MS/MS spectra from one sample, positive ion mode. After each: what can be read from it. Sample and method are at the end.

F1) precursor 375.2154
71.0495 → 0.075 C4H7O+
81.0702 → 0.072 C6H9+
83.0493 → 0.073 C5H7O+
93.0701 → 0.066 C7H9+
95.0492 → 0.066 C6H7O+
95.0855 → 0.112 C7H11+
99.0440 → 0.108 C5H7O2+
105.0701 → 0.063 C8H9+
107.0857 → 0.099 C8H11+
109.0651 → 0.098 C7H9O+
111.0807 → 0.063 C7H11O+
119.0857 → 0.079 C9H11+
121.1012 → 0.075
123.0805 → 0.081
125.0961 → 0.118
127.1118 → 0.101 C8H15O+
133.1013 → 0.088
135.0804 → 0.069 C9H11O+
137.0966 → 0.064 C9H13O+
145.1015 → 0.080 C11H13+
147.1170 → 0.063 C11H15+
149.0962 → 0.079 C10H13O+
161.0962 → 0.089 C11H13O+
163.1112 → 0.073 C11H15O+
205.1224 → 0.069 C13H17O2+ loss of C7H15NaO3
317.1730 → 0.208 C17H26NaO4+ loss of C3H6O
357.2052 → 0.088 C20H30NaO4+ loss of H2O
375.2154 → 1.000 C20H32NaO5+ precursor
Result: Ion formula probably C20H32NaO5+. Observed at 266 s.

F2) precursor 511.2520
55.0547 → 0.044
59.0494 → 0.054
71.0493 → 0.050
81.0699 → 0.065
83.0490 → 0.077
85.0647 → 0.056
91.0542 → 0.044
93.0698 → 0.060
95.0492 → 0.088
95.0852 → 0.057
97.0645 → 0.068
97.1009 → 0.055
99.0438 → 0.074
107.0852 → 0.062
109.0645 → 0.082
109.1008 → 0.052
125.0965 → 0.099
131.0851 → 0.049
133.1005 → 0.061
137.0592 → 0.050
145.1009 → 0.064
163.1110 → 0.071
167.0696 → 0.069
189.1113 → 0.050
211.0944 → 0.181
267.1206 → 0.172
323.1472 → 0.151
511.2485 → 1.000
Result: Low-mass fragments fit 145.1009 C11H13+, 131.0851 C10H11+, 109.1008 C8H13+, 107.0852 C8H11+, 97.1009 C7H13+, 95.0852 C7H11+, 95.0492 C6H7O+, 93.0698 C7H9+, 91.0542 C7H7+, 85.0647 C5H9O+, 83.0490 C5H7O+, 81.0699 C6H9+, 71.0493 C4H7O+, 59.0494 C3H7O+, 55.0547 C4H7+. No confident formula. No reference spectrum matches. Observed at 267 s.

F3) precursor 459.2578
55.0547 → 0.175 C4H7+
67.0546 → 0.196 C5H7+
79.0545 → 0.117 C6H7+
81.0701 → 0.143 C6H9+
83.0494 → 0.101 C5H7O+
83.0856 → 0.237 C6H11+
91.0542 → 0.267 C7H7+
93.0699 → 0.166 C7H9+
97.1012 → 0.640 C7H13+
99.0441 → 0.103 C5H7O2+
105.0701 → 0.187 C8H9+
107.0856 → 0.349 C8H11+
109.1013 → 0.346 C8H13+
119.0858 → 0.101 C9H11+
125.0962 → 0.733
133.1013 → 1.000
135.0803 → 0.119 C9H11O+
151.1119 → 0.482 C10H15O+
161.0962 → 0.300 C11H13O+
179.1069 → 0.237 C11H15O2+
189.1124 → 0.457 C9H17O4+
215.1275 → 0.289 C11H19O4+
227.1278 → 0.305 C12H19O4+
245.1375 → 0.121 C12H21O5+
253.1431 → 0.175 C14H21O4+
261.0423 → 0.197
271.1541 → 0.169 C14H23O5+ loss of C9H16O4
459.2587 → 0.160 C23H39O9+ precursor
Result: Ion formula probably C23H39O9+. Observed at 267 s.

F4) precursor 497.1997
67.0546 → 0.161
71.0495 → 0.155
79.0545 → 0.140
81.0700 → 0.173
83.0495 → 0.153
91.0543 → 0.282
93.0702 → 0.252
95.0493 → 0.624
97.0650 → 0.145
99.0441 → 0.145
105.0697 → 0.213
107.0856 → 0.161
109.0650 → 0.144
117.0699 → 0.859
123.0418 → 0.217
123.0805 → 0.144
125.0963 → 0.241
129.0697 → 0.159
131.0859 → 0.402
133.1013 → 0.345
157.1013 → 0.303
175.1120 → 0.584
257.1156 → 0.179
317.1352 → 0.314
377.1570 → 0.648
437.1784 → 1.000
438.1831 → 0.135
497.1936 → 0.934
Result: Neutral losses: C2H4O2 to 437.1784. Low-mass fragments fit 157.1013 C12H13+, 131.0859 C10H11+, 129.0697 C10H9+, 117.0699 C9H9+, 109.0650 C7H9O+, 107.0856 C8H11+, 105.0697 C8H9+, 99.0441 C5H7O2+, 97.0650 C6H9O+, 95.0493 C6H7O+, 93.0702 C7H9+, 91.0543 C7H7+, 83.0495 C5H7O+, 81.0700 C6H9+, 79.0545 C6H7+, 71.0495 C4H7O+, 67.0546 C5H7+. Candidate ion formulas, none certain: C22H34NaO11+ (100% of fragment height). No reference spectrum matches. Observed at 267 s.

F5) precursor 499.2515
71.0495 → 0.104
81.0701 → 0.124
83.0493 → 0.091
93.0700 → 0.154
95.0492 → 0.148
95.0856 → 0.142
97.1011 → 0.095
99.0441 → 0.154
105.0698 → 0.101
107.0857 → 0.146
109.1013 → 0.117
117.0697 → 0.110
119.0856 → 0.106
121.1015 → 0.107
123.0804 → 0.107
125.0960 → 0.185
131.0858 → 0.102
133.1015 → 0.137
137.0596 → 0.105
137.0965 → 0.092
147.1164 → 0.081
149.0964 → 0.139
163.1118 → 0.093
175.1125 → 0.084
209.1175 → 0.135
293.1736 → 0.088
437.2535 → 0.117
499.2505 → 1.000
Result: Low-mass fragments fit 163.1118 C11H15O+, 149.0964 C10H13O+, 147.1164 C11H15+, 137.0965 C9H13O+, 131.0858 C10H11+, 119.0856 C9H11+, 117.0697 C9H9+, 109.1013 C8H13+, 107.0857 C8H11+, 105.0698 C8H9+, 99.0441 C5H7O2+, 97.1011 C7H13+, 95.0856 C7H11+, 95.0492 C6H7O+, 93.0700 C7H9+, 83.0493 C5H7O+, 81.0701 C6H9+, 71.0495 C4H7O+. Candidate ion formulas, none certain: C25H39O10+ (100% of fragment height); C23H40NaO10+ (95% of fragment height). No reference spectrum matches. Observed at 267 s.

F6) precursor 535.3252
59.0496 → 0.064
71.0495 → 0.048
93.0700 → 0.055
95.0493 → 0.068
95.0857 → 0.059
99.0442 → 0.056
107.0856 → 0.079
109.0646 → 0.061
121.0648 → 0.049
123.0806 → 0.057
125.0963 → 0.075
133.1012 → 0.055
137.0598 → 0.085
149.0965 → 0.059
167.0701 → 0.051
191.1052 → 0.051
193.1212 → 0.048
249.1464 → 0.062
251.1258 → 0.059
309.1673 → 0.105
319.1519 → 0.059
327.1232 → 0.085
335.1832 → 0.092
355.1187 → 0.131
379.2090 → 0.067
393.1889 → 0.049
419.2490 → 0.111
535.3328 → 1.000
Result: Low-mass fragments fit 149.0965 C10H13O+, 121.0648 C8H9O+, 109.0646 C7H9O+, 107.0856 C8H11+, 99.0442 C5H7O2+, 95.0857 C7H11+, 95.0493 C6H7O+, 93.0700 C7H9+, 71.0495 C4H7O+, 59.0496 C3H7O+. No confident formula. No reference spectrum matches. Observed at 267 s.

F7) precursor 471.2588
55.0548 → 0.314 C4H7+
67.0546 → 0.316 C5H7+
79.0545 → 0.237 C6H7+
81.0700 → 0.328 C6H9+
83.0492 → 0.229 C5H7O+
83.0857 → 0.324 C6H11+
93.0700 → 0.274 C7H9+
97.1012 → 0.791 C7H13+
107.0491 → 0.178 C7H7O+
107.0856 → 0.463 C8H11+
109.1013 → 0.226 C8H13+
111.0441 → 0.426 C6H7O2+
111.0804 → 0.183 C7H11O+
119.0856 → 0.214 C9H11+
121.1012 → 0.315
125.0962 → 1.000
135.1169 → 0.303 C10H15+
145.1011 → 0.357 C11H13+
149.0960 → 0.191 C10H13O+
153.1276 → 0.243 C10H17O+
163.1117 → 0.633 C11H15O+
173.0962 → 0.227 C12H13O+
181.1223 → 0.412 C11H17O2+
189.1124 → 0.438 C9H17O4+
191.1065 → 0.296 C12H15O2+
209.1174 → 0.178 C12H17O3+
227.1277 → 0.540 C12H19O4+
471.2579 → 0.318 C24H39O9+ precursor
Result: Ion formula probably C24H39O9+. Observed at 268 s.

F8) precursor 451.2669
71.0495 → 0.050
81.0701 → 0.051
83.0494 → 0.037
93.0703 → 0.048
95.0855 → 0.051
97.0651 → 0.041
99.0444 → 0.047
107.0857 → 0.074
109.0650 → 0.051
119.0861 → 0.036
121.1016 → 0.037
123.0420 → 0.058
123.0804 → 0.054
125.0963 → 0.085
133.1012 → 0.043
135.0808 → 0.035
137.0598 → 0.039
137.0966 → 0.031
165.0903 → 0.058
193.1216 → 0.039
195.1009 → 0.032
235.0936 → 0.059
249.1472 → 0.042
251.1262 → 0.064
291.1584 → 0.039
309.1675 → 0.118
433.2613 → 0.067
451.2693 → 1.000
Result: Low-mass fragments fit 137.0966 C9H13O+, 135.0808 C9H11O+, 119.0861 C9H11+, 109.0650 C7H9O+, 107.0857 C8H11+, 99.0444 C5H7O2+, 97.0651 C6H9O+, 95.0855 C7H11+, 93.0703 C7H9+, 83.0494 C5H7O+, 81.0701 C6H9+, 71.0495 C4H7O+. No confident formula. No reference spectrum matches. Observed at 268 s.

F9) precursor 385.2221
55.0548 → 0.080 C4H7+
67.0546 → 0.136 C5H7+
69.0339 → 0.037
69.0702 → 0.051 C5H9+
71.0859 → 0.081 C5H11+
79.0544 → 0.048 C6H7+
81.0702 → 0.069 C6H9+
83.0857 → 0.122 C6H11+
93.0700 → 0.061 C7H9+
95.0856 → 1.000 C7H11+
96.0890 → 0.036
97.0650 → 0.050 C6H9O+
97.1013 → 0.257 C7H13+
99.0805 → 0.068 C6H11O+
107.0856 → 0.086 C8H11+
109.1013 → 0.191 C8H13+
111.0806 → 0.036
123.0805 → 0.072
125.0962 → 0.261
139.1119 → 0.040
151.1115 → 0.041 C10H15O+
155.1068 → 0.040 C9H15O2+
173.1175 → 0.072 C9H17O3+
189.1122 → 0.146 C9H17O4+ loss of C11H16O3
227.1277 → 0.058 C12H19O4+ loss of C8H14O3
229.1434 → 0.052 C12H21O4+ loss of C8H12O3
293.2105 → 0.080 C18H29O3+ loss of C2H4O4
385.2221 → 0.138 C20H33O7+ precursor
Result: Ion formula probably C20H33O7+. A better scan would help confirm this. Observed at 269 s.

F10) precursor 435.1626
67.0545 → 0.006 C5H7+
81.0700 → 0.005 C6H9+
93.0699 → 0.007 C7H9+
97.0649 → 0.005 C6H9O+
97.1010 → 0.006 C7H13+
99.0441 → 0.006 C5H7O2+
107.0491 → 0.007 C7H7O+
107.0855 → 0.009 C8H11+
121.1011 → 0.005
125.0964 → 0.012
145.1014 → 0.008 C11H13+
153.0910 → 0.006 C9H13O2+
163.1121 → 0.009 C11H15O+
167.0703 → 0.005 C9H11O3+
173.0963 → 0.005 C12H13O+
181.0499 → 0.009 C9H9O4+
208.0738 → 0.009 C11H12O4+•
227.1288 → 0.012 C12H19O4+
235.0944 → 0.009 C11H16NaO4+
243.0837 → 0.009 C9H16NaO6+ loss of C11H12O3
265.1432 → 0.005 C15H21O4+ loss of C5H7NaO5
293.1358 → 0.020 C14H22NaO5+ loss of C6H6O4
313.1255 → 0.006 C13H22NaO7+ loss of C7H6O2
347.1103 → 0.007 C16H20NaO7+ loss of C4H8O2
377.2310 → 0.015
435.1633 → 1.000 C20H28NaO9+ precursor
Result: Ion formula probably C20H28NaO9+. Observed at 270 s.

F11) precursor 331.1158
71.0494 → 0.012 C4H7O+
81.0701 → 0.014 C6H9+
93.0698 → 0.015 C7H9+
95.0493 → 0.025 C6H7O+
95.0855 → 0.015 C7H11+
99.0440 → 0.020 C5H7O2+
107.0857 → 0.015 C8H11+
109.0647 → 0.015 C7H9O+
109.1015 → 0.011 C8H13+
119.0855 → 0.014 C9H11+
121.0649 → 0.012 C8H9O+
123.0418 → 0.044 C5H8NaO2+
123.0803 → 0.012
132.0546 → 0.077
133.1012 → 0.016
137.0600 → 0.018 C8H9O2+ loss of C8H11NaO4
145.1015 → 0.013 C11H13+ loss of C5H7NaO6
149.0960 → 0.017 C10H13O+ loss of C6H7NaO5
161.0964 → 0.018 C11H13O+ loss of C5H7NaO5
165.0702 → 0.012 C13H9+ loss of C3H11NaO6
175.0733 → 0.088 C9H12NaO2+ loss of C7H8O4
183.0805 → 0.021 C13H11O+ loss of C3H9NaO5
187.1121 → 0.013 C13H15O+ loss of C3H5NaO5
211.0760 → 0.020 C14H11O2+ loss of C2H9NaO4
225.0911 → 0.012 C15H13O2+ loss of CH7NaO4
271.0971 → 0.012 C16H15O4+ loss of H5NaO2
313.2173 → 0.013
331.1161 → 1.000 C16H20NaO6+ precursor
Result: Ion formula probably C16H20NaO6+. Observed at 270 s.

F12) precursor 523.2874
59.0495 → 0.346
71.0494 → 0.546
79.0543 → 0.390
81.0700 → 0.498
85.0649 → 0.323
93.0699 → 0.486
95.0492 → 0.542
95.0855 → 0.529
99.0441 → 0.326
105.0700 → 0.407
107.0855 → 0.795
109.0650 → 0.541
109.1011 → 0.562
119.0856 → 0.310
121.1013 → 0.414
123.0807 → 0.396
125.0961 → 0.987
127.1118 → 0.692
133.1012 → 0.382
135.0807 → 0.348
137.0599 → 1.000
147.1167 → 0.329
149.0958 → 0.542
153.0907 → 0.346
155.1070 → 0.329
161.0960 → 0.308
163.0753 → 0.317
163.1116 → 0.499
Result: Low-mass fragments fit 163.1116 C11H15O+, 155.1070 C9H15O2+, 147.1167 C11H15+, 135.0807 C9H11O+, 127.1118 C8H15O+, 119.0856 C9H11+, 109.1011 C8H13+, 109.0650 C7H9O+, 107.0855 C8H11+, 105.0700 C8H9+, 99.0441 C5H7O2+, 95.0855 C7H11+, 95.0492 C6H7O+, 93.0699 C7H9+, 85.0649 C5H9O+, 81.0700 C6H9+, 79.0543 C6H7+, 71.0494 C4H7O+, 59.0495 C3H7O+. Candidate ion formulas, none certain: C32H43O4S+ (100% of fragment height); C28H43O9+ (100% of fragment height). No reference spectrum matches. Observed at 270 s.

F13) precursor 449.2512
81.0700 → 0.035 C6H9+
93.0699 → 0.050 C7H9+
95.0490 → 0.032 C6H7O+
95.0854 → 0.036 C7H11+
99.0441 → 0.051 C5H7O2+
107.0853 → 0.044 C8H11+
109.0647 → 0.046 C7H9O+
109.1010 → 0.036 C8H13+
119.0853 → 0.032 C9H11+
121.1008 → 0.032
123.0419 → 0.033 C5H8NaO2+
123.0805 → 0.047
125.0960 → 0.070
133.1008 → 0.034
147.1162 → 0.035 C11H15+
149.0960 → 0.035 C10H13O+
163.1115 → 0.042 C11H15O+
191.1047 → 0.044 C10H16NaO2+
193.1201 → 0.044 C10H18NaO2+
227.1275 → 0.033 C12H19O4+
245.1376 → 0.034 C12H21O5+
249.1093 → 0.066 C12H18NaO4+
293.1352 → 0.032 C14H22NaO5+ loss of C9H16O2
307.1512 → 0.047 C15H24NaO5+ loss of C8H14O2
333.1674 → 0.178 C17H26NaO5+ loss of C6H12O2
391.2090 → 0.075 C20H32NaO6+ loss of C3H6O
431.2439 → 0.050
449.2501 → 1.000 C23H38NaO7+ precursor
Result: Ion formula probably C23H38NaO7+. A better scan would help confirm this. Observed at 271 s.

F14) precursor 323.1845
71.0495 → 0.264 C4H7O+
71.0858 → 0.158 C5H11+
79.0545 → 0.135 C6H7+
81.0701 → 0.310 C6H9+
83.0494 → 0.137 C5H7O+
93.0700 → 0.208 C7H9+
95.0492 → 0.140 C6H7O+
95.0856 → 0.248 C7H11+
97.0648 → 0.152 C6H9O+
99.0440 → 0.133 C5H7O2+
99.0805 → 0.196 C6H11O+
107.0858 → 0.240 C8H11+
109.0649 → 0.319 C7H9O+
111.0805 → 0.147 C7H11O+
121.1017 → 0.155
123.0806 → 0.137
125.0962 → 0.200
127.1118 → 0.214 C8H15O+ loss of C10H12O4
133.1011 → 0.173
135.0804 → 0.214 C9H11O+ loss of C9H16O4
153.0911 → 1.000 C9H13O2+ loss of C9H14O3
167.0701 → 0.206 C9H11O3+ loss of C9H16O2
183.1380 → 0.240 C11H19O2+ loss of C7H8O3
237.1488 → 0.148 C14H21O3+ loss of C4H6O2
287.1645 → 0.181 C18H23O3+ loss of 2 H2O
305.1747 → 0.227 C18H25O4+ loss of H2O
305.2115 → 0.162
323.1841 → 0.761 C18H27O5+ precursor
Result: Ion formula probably C18H27O5+. A better scan would help confirm this. Observed at 272 s.

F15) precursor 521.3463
59.0496 → 0.719 C3H7O+
71.0494 → 0.664 C4H7O+
81.0702 → 0.736 C6H9+
93.0695 → 0.517 C7H9+
95.0488 → 0.539 C6H7O+
95.0851 → 0.569 C7H11+
97.0644 → 0.506 C6H9O+
99.0437 → 0.516 C5H7O2+
105.0695 → 0.537 C8H9+
107.0858 → 0.870 C8H11+
109.0649 → 0.654 C7H9O+
109.1016 → 1.000 C8H13+
119.0856 → 0.582 C9H11+
121.0644 → 0.425 C8H9O+
121.1012 → 0.625
123.0805 → 0.697
125.0960 → 0.957
127.1118 → 0.964 C8H15O+
131.0850 → 0.425 C10H11+
133.1006 → 0.433
135.0805 → 0.572 C9H11O+
137.0960 → 0.623 C9H13O+
143.1066 → 0.588 C8H15O2+
145.1007 → 0.469 C11H13+
149.0960 → 0.416 C10H13O+
155.1066 → 0.609 C9H15O2+
161.0955 → 0.420 C11H13O+
163.1110 → 0.522 C11H15O+
Result: Ion formula probably C30H49O7+. This ion alone may not settle the call. Observed at 272 s.

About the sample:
MS platform: Q Exactive
Sample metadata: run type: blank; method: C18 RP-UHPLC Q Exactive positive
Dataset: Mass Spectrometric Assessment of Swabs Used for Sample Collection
